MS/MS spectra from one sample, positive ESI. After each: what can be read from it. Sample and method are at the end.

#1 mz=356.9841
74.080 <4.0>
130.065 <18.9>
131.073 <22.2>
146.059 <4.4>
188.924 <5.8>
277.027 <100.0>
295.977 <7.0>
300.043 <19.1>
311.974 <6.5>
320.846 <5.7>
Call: Neutral losses: SO3 to 277.027. Low-mass fragments fit 130.065 C9H8N+. Often a marker: 130.065 (indole methylene); isomers are possible. Ranked ion formulas (unconfirmed): C12H9N2O7S2+, score 0.33. RT 0.9 min.

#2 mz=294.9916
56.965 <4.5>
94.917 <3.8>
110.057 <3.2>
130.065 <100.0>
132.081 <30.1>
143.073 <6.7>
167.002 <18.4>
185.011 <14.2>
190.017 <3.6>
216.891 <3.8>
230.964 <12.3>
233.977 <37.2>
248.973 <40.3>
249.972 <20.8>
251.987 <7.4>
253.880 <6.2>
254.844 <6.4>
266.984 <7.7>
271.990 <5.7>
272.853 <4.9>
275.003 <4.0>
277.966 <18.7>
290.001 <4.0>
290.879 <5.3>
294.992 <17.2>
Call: Neutral losses: NH3 to 277.966. RT 1.0 min.

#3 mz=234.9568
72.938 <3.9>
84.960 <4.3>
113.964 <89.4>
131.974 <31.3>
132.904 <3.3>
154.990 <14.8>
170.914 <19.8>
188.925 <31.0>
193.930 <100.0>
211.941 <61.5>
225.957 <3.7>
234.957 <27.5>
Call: Reads as inorganic or metal-containing ion. Confidence 0.80. RT 1.1 min.

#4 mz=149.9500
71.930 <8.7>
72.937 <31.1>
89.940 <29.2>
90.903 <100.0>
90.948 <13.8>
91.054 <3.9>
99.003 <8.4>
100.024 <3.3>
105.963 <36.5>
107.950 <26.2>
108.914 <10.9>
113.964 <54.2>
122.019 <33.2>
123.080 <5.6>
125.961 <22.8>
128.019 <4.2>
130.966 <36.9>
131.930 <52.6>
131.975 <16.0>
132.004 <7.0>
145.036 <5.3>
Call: Reads as inorganic or metal-containing ion. Confidence 0.80. RT 1.6 min.

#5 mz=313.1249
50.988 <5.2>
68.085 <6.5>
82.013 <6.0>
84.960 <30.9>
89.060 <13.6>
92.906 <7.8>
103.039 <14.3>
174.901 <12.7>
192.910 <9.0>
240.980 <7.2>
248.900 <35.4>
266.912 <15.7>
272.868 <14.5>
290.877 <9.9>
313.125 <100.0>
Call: Low-mass fragments fit 103.039 C4H7O3+, 89.060 C4H9O2+. Often a marker: 89.060 (polyethylene glycol unit); isomers are possible. RT 1.8 min.

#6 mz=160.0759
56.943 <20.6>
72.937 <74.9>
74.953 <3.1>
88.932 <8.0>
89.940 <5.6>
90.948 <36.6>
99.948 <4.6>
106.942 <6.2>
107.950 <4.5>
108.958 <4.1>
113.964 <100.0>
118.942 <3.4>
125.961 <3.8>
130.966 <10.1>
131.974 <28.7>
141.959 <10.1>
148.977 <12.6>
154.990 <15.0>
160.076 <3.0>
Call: Tentative composition C10H10NO+. This spectrum alone may not be enough to confirm it. Some main peaks are unassigned, so the spectrum may be mixed. RT 1.9 min.

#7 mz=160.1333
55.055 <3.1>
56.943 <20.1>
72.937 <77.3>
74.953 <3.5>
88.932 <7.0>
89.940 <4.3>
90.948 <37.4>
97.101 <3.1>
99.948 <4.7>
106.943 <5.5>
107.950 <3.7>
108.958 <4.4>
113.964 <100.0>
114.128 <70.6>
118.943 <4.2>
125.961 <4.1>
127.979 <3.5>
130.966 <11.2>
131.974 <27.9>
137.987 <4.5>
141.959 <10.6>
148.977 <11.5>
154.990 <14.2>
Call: Tentative composition C8H18NO2+. Some main peaks are unassigned, so the spectrum may be mixed. RT 2.0 min.

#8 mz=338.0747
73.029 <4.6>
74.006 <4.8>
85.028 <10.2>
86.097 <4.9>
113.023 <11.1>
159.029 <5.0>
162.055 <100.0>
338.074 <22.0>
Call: Ranked ion formulas (unconfirmed): C10H17N3O8P+, score 0.76; C15H13N3NaO5+, score 0.12. Top candidate: [M+H]+ of C10H16N3O8P. Under C10H17N3O8P+: fragment formulas: 162.055 C9H8NO2+, 159.029 C6H7O5+, 113.023 C5H5O3+, 86.097 C5H12N+, 85.028 C4H5O2+, 73.029 C3H5O2+. RT 2.1 min.

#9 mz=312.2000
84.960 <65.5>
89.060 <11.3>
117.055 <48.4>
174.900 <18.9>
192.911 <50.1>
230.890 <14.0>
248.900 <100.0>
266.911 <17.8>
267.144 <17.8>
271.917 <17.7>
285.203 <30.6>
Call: Low-mass fragments fit 89.060 C4H9O2+. RT 2.2 min.

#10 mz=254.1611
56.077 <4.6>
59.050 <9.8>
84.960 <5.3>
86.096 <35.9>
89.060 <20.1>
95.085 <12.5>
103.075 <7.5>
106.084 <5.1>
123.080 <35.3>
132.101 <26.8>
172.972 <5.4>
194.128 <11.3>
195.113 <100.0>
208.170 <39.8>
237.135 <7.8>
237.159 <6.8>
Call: Low-mass fragments fit 103.075 C5H11O2+, 95.085 C7H11+, 89.060 C4H9O2+, 86.096 C5H12N+, 59.050 C3H7O+. Often a marker: 89.060 (polyethylene glycol unit), 86.096 (leucine or isoleucine immonium); isomers are possible. RT 2.2 min.

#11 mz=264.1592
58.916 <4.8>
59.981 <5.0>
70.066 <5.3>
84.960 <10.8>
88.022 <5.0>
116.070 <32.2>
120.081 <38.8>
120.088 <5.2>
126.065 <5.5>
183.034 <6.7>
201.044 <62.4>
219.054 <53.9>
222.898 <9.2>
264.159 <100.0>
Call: Tentative composition C15H22NO3+. This spectrum alone may not be enough to confirm it. RT 2.3 min.

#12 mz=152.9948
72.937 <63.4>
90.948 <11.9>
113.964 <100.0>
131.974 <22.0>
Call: Reads as inorganic or metal-containing ion. Confidence 0.80. RT 2.4 min.

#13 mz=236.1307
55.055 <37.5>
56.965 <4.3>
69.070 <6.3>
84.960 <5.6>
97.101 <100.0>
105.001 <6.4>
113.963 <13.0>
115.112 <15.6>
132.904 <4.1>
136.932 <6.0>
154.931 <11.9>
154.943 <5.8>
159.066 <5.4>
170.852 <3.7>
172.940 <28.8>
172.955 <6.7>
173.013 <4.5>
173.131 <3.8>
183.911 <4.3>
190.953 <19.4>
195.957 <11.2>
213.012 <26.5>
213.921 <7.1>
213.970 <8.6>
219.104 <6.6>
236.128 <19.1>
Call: Low-mass fragments fit 115.112 C7H15O+, 97.101 C7H13+, 69.070 C5H9+, 55.055 C4H7+. Ranked ion formulas (unconfirmed): C10H22NO3S+, score 0.33. RT 2.4 min.

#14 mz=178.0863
119.049 <5.7> = C8H7O+ (loss of C2H5NO)
132.081 <100.0> = C9H10N+ (loss of CH2O2)
133.084 <5.1>
155.975 <8.7>
178.086 <12.1> = precursor
Call: Tentative composition C10H12NO2+. This spectrum alone may not be enough to confirm it. Confidence 0.84. RT 2.7 min.

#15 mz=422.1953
55.055 <7.1> = C4H7+
97.101 <22.5> = C7H13+
116.016 <21.0> = C4H6NOS+
144.011 <20.4> = C5H6NO2S+
162.022 <100.0> = C5H8NO3S+
173.100 <30.5> = C9H17OS+
276.126 <27.1> = C12H22NO4S+
293.151 <10.2>
347.162 <7.5> = C15H27N2O5S+ (loss of C2H5NO2)
Call: Likely formula C17H31N3O7S ([M+H]+, ion C17H32N3O7S+). Likely class: Carboxylic acids and derivatives. Confidence 0.89. RT 2.7 min.
Candidates for C17H31N3O7S [M+H]+, with the chance of each: CCCCC(CCO)SCC(NC(=O)CCC(N)C(=O)O)C(=O)NCC(=O)O (in silico), p=0.10; CCCC(C)(CCO)SCC(NC(=O)CCC(N)C(=O)O)C(=O)NCC(=O)O, p=0.08; CCCCCC(CO)SCC(NC(=O)CCC(N)C(=O)O)C(=O)NCC(=O)O (in silico), p=0.06; CCCCCC(O)CSCC(NC(=O)CCC(N)C(=O)O)C(=O)NCC(=O)O (in silico), p=0.05; not listed, p=0.71

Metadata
Sample origin: Mus musculus
Instrument: Q Exactive
Strain: C57BL/6N
Method: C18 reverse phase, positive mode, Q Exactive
Treatment: control (no sleep deprivation)
Health: healthy
Extract: methanol-water (4:1)
Material: serum
Data set: ONR Primary - plasma
